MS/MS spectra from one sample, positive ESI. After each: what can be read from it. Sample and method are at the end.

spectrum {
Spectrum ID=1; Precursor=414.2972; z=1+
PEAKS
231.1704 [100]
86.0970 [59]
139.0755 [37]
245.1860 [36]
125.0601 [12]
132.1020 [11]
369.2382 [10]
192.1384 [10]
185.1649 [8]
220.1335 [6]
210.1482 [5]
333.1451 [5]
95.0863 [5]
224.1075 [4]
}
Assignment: Losses from the precursor: C2H7N to 369.2382. Formula candidates: C21H40N3O5+, score 0.66. Top candidate: [M+H]+ of C21H39N3O5. If C21H40N3O5+: fragments: 369.2382 C19H33N2O5+, 245.1860 C12H25N2O3+, 231.1704 C11H23N2O3+, 224.1075 C15H14NO+, 220.1335 C13H18NO2+, 210.1482 C12H20NO2+, 192.1384 C12H18NO+, 185.1649 C10H21N2O+, 139.0755 C8H11O2+, 132.1020 C6H14NO2+, 125.0601 C7H9O2+, 95.0863 C7H11+, 86.0970 C5H12N+. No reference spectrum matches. Eluted at 341 s.

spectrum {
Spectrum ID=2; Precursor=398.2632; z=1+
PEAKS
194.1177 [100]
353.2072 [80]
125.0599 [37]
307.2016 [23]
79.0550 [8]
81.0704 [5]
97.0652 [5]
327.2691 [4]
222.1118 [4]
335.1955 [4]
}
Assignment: By mass alone: 125.0599 C7H9O2+, 79.0550 C6H7+. No confident formula. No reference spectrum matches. Eluted at 341 s.

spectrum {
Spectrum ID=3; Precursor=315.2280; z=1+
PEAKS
238.1437 [100] C13H20NO3+ (C3H11NO lost)
192.1382 [50]
210.1488 [25] C12H20NO2+
}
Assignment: Best ion formula, uncertain: C16H31N2O4+. Eluted at 342 s.

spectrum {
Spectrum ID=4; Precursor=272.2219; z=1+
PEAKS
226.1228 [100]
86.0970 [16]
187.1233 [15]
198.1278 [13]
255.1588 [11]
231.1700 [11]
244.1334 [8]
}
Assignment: Best ion formula, uncertain: C15H30NO3+. Some main peaks are unassigned, so the spectrum may be mixed. Eluted at 346 s.

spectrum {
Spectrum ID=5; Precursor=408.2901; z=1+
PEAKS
86.0970 [100] C5H12N+
204.1384 [67] C13H18NO+
232.1332 [38] C14H18NO2+
120.0810 [29] C8H10N+
198.1488 [22] C11H20NO2+
132.1020 [18] C6H14NO2+
170.1539 [17] C10H20NO+
166.0861 [16] C9H12NO2+
118.0864 [6] C5H12NO2+
}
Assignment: Best ion formula, uncertain: C27H38NO2+. This ion alone may not settle the call. Eluted at 348 s.

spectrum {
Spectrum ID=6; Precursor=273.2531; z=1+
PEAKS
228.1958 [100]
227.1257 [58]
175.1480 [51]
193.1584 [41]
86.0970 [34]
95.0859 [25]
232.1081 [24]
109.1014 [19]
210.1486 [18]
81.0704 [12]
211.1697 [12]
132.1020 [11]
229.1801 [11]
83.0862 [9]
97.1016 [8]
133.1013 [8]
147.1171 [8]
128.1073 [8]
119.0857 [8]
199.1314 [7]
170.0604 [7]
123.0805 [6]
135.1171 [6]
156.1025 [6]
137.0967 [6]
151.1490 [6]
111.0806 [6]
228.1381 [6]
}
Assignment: Losses from the precursor: C2H7N to 228.1958. By mass alone: 132.1020 C6H14NO2+, 128.1073 C7H14NO+, 97.1016 C7H13+, 86.0970 C5H12N+, 83.0862 C6H11+. Commonly read as 86.0970 (leucine or isoleucine immonium), though other structures fit. No confident formula. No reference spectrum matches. Eluted at 348 s.

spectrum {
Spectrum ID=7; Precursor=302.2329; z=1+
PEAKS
221.1540 [100] C14H21O2+ (C2H11NO2 lost)
257.1746 [83] C14H25O4+ (C2H7N lost)
86.0970 [64] C5H12N+
261.1220 [61]
91.0547 [56] C7H7+
120.0812 [55] C8H10N+
205.1021 [46]
239.1648 [44] C14H23O3+ (C2H9NO lost)
203.1793 [38] C15H23+ (CH9NO4 lost)
98.0602 [30] C5H8NO+
261.1585 [29]
154.1056 [28]
123.1432 [28]
102.0926 [27]
287.6975 [27]
138.0748 [27]
115.1127 [26] C7H15O+
88.0765 [26] C4H10NO+
121.0652 [26] C8H9O+
141.9650 [26]
101.0694 [25]
}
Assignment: Best ion formula, uncertain: C16H32NO4+. Eluted at 349 s.
Possible structures for C16H31NO4 [M+H]+ (probability): CN(C)CCCOC(=O)CC(C)(O)C1CCOC(C)(C)C1 0.24; other 0.76

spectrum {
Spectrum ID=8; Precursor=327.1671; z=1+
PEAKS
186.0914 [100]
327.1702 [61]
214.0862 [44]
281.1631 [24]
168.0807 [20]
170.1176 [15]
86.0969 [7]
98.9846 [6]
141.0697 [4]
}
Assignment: By mass alone: 86.0969 C5H12N+. Formula candidates: C14H23N4O5+, score 0.11. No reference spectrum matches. Eluted at 350 s.

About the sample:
Organism: Alteromonas
Instrument: Q Exactive
Genotype: wild type
Medium: iron-free medium
Extract: PPL SPE, acidified to pH 2
Method: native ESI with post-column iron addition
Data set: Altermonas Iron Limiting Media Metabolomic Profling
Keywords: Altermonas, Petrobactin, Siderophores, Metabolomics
